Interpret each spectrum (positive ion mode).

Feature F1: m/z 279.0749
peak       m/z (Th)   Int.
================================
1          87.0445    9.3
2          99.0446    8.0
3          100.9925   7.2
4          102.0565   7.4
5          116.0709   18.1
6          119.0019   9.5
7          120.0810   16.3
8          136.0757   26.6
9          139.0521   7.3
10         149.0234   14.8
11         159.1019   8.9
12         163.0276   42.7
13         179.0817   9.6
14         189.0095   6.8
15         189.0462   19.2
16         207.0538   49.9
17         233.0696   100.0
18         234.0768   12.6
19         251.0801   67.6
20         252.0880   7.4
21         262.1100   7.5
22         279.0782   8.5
Precursor loses CO to 251.0801, CH2O2 to 233.0696. Fragments with one fitting formula: 159.1019 C8H15O3+, 120.0810 C8H10N+, 116.0709 C5H10NO2+, 99.0446 C5H7O2+, 87.0445 C4H7O2+. Tentative formulas, best first: C10H16ClN2O5+ (79% of fragment height). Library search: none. Elutes at 0.6 min.

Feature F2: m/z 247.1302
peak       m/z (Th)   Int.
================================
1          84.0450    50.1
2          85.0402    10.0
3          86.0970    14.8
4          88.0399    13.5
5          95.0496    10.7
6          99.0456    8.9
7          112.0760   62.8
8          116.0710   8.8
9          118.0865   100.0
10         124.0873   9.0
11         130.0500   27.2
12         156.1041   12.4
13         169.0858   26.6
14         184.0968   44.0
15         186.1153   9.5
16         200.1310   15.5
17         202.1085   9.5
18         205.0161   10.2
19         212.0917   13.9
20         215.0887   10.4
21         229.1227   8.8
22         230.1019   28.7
Best ion formula, uncertain: C10H19N2O5+. This scan alone may not settle the call. Elutes at 0.6 min.
Fragment ions: 84.0450: C4H6NO+ | 85.0402: C3H5N2O+ | 86.0970: C5H12N+ | 88.0399: C3H6NO2+ | 95.0496: C6H7O+ | 112.0760: C6H10NO+ | 116.0710: C5H10NO2+ | 118.0865: C5H12NO2+ | 130.0500: C5H8NO3+ | 169.0858: C9H13O3+ | 184.0968: C9H14NO3+ | 202.1085: C9H16NO4+ | 212.0917: C10H14NO4+ | 230.1019: C10H16NO5+

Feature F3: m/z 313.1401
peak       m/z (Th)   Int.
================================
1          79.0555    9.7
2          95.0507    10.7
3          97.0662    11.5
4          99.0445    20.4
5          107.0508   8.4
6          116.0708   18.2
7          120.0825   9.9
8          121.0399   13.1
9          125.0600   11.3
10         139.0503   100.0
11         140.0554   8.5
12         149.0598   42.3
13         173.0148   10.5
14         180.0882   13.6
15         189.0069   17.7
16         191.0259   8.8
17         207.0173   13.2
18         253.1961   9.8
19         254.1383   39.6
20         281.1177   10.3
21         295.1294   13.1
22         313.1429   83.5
Precursor loses H2O to 295.1294. Fragments with one fitting formula: 139.0503 C6H7N2O2+, 125.0600 C7H9O2+, 116.0708 C5H10NO2+, 99.0445 C5H7O2+. Tentative formulas, best first: C14H21N2O6+ (55% of fragment height). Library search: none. Elutes at 0.6 min.

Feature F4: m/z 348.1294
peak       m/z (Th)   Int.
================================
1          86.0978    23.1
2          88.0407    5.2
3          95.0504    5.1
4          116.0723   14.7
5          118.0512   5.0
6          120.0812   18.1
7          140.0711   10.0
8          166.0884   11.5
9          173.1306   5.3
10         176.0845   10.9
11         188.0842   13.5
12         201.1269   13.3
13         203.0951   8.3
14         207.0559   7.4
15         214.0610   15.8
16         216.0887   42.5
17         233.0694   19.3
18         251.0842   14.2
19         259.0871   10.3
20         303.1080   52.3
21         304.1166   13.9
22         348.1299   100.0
Precursor loses CH3NO to 303.1080, C5H8O4 to 216.0887. Fragments with one fitting formula: 140.0711 C7H10NO2+, 120.0812 C8H10N+. No confident formula. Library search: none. Elutes at 0.6 min.

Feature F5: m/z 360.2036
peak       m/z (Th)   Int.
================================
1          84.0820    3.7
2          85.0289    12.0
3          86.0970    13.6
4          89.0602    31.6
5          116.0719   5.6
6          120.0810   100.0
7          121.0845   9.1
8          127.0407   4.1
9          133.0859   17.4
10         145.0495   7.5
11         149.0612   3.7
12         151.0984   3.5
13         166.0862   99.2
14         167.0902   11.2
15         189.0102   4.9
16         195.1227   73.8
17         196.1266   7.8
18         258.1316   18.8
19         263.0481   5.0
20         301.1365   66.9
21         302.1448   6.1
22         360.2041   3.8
Fragments with one fitting formula: 120.0810 C8H10N+, 89.0602 C4H9O2+, 86.0970 C5H12N+, 85.0289 C4H5O2+. No confident formula. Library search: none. Elutes at 0.6 min.

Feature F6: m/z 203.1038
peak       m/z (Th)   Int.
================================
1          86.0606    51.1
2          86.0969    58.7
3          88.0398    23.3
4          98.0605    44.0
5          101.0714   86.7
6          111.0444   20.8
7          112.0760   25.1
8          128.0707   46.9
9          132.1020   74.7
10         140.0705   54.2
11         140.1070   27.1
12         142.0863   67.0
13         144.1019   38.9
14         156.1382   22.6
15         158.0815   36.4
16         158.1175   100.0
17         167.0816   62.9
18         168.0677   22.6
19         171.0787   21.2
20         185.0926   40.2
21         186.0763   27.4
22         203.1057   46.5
Best ion formula, uncertain: C8H15N2O4+. The call may need more than this one scan. Elutes at 0.6 min.
Fragment ions: 86.0606: C4H8NO+ | 86.0969: C5H12N+ | 88.0398: C3H6NO2+ | 98.0605: C5H8NO+ | 101.0714: C4H9N2O+ | 111.0444: C6H7O2+ | 112.0760: C6H10NO+ | 128.0707: C6H10NO2+ | 132.1020: C6H14NO2+ | 140.0705: C7H10NO2+ | 142.0863: C7H12NO2+ | 144.1019: C7H14NO2+ | 158.0815: C7H12NO3+ | 167.0816: C8H11N2O2+ | 185.0926: C8H13N2O3+ | 186.0763: C8H12NO4+

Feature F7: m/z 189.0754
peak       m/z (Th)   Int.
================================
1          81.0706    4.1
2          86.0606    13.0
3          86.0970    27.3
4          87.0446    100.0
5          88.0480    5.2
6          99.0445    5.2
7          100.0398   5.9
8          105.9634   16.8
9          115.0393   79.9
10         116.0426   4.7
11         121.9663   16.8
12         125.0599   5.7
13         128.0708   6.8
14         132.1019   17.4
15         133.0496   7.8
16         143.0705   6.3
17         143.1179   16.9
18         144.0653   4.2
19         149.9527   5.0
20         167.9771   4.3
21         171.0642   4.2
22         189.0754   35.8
Fragments with one fitting formula: 143.0705 C7H11O3+, 125.0599 C7H9O2+, 115.0393 C5H7O3+, 99.0445 C5H7O2+, 87.0446 C4H7O2+, 86.0606 C4H8NO+. No confident formula. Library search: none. Elutes at 0.6 min.

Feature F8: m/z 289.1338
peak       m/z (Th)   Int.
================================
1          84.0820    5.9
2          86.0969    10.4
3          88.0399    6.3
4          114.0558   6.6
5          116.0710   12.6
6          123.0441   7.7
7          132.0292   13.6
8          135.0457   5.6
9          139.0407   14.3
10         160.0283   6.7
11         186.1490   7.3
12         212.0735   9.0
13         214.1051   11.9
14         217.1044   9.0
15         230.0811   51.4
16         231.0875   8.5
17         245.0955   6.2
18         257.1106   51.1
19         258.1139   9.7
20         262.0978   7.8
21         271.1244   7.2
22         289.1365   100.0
Precursor loses H2O to 271.1244. Fragments with one fitting formula: 116.0710 C5H10NO2+, 114.0558 C5H8NO2+, 88.0399 C3H6NO2+, 86.0969 C5H12N+. No confident formula. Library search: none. Elutes at 0.6 min.

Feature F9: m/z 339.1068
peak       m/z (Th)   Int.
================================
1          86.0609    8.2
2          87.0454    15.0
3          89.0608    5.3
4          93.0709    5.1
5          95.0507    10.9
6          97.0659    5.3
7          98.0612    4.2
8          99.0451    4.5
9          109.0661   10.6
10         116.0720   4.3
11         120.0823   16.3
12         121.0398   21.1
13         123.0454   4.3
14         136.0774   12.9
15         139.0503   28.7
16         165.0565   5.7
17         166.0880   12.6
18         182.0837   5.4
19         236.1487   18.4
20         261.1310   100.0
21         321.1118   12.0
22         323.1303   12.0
Fragments with one fitting formula: 139.0503 C6H7N2O2+, 93.0709 C7H9+, 86.0609 C4H8NO+. No confident formula. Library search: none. Elutes at 0.6 min.

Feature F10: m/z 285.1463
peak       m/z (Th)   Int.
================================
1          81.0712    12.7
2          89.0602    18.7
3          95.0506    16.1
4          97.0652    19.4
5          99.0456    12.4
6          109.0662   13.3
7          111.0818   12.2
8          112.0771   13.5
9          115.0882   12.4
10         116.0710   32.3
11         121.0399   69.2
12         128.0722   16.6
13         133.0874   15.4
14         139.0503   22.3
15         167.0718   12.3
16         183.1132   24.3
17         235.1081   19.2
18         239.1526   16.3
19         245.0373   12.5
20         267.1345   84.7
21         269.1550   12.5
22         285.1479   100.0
Fragments with one fitting formula: 139.0503 C6H7N2O2+, 116.0710 C5H10NO2+, 97.0652 C6H9O+, 89.0602 C4H9O2+. No confident formula. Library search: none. Elutes at 0.6 min.

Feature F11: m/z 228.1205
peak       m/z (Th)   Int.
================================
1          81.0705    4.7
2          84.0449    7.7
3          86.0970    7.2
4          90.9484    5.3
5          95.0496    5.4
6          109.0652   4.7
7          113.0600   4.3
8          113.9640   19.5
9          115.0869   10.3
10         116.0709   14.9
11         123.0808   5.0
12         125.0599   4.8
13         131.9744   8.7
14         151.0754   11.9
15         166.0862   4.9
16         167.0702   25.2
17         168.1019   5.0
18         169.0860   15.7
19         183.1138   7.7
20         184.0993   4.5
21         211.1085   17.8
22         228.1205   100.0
Ion formula C9H19NNaO4+; adduct and structure open. Another ion of the same compound would help confirm this. Elutes at 0.6 min.

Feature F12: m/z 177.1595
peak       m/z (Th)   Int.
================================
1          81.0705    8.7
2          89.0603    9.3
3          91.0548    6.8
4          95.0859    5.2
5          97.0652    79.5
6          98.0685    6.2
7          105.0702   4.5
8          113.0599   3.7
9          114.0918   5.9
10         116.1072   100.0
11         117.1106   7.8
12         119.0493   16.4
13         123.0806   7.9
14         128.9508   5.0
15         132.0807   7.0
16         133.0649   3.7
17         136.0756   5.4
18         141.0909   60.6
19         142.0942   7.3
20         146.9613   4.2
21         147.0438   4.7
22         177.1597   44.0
C8H21N2O2+; most likely C8H20N2O2 as [M+H]+. No structure assigned. Elutes at 0.7 min.
Fragment ions: 81.0705: C6H9+ | 91.0548: C7H7+ | 95.0859: C7H11+ | 97.0652: C6H9O+ | 114.0918: C6H12NO+ | 116.1072: C6H14NO+ | 177.1597: C8H21N2O2+ (precursor)

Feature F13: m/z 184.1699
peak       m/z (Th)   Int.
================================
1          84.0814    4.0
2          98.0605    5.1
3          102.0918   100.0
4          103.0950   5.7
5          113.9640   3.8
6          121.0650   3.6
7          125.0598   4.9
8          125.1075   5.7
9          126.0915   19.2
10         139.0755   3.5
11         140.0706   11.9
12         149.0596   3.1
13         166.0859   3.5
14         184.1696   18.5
C11H22NO+; most likely C11H21NO as [M+H]+. No structure assigned. Elutes at 0.7 min.
Fragment ions: 98.0605: C5H8NO+ | 102.0918: C5H12NO+ | 126.0915: C7H12NO+ | 184.1696: C11H22NO+ (precursor)

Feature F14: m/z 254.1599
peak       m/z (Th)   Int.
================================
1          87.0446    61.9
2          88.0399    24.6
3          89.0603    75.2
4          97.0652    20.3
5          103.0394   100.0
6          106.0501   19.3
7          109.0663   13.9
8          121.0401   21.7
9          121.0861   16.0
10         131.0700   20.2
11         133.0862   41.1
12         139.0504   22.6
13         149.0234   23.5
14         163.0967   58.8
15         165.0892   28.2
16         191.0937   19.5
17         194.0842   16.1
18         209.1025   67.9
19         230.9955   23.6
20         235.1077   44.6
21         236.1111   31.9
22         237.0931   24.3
Ion formula C10H24NO6+; adduct and structure open. This scan alone may not settle the call. Elutes at 0.7 min.
Fragment ions: 87.0446: C4H7O2+ | 89.0603: C4H9O2+ | 97.0652: C6H9O+ | 103.0394: C4H7O3+ | 121.0861: C5H13O3+ | 131.0700: C6H11O3+ | 163.0967: C7H15O4+ | 209.1025: C8H17O6+

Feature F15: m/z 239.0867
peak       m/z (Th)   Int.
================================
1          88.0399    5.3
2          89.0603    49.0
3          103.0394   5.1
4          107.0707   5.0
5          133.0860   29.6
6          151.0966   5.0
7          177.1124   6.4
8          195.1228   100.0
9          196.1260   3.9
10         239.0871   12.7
Fragments with one fitting formula: 103.0394 C4H7O3+, 88.0399 C3H6NO2+. No confident formula. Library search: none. Elutes at 0.7 min.

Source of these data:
Source: Homo sapiens
Mass spectrometer: Q Exactive
Preparation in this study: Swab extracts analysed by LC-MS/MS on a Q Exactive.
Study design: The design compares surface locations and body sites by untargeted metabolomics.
Material: skin swab
Area: right
Dataset: MS Human habitat Group 3
Accession: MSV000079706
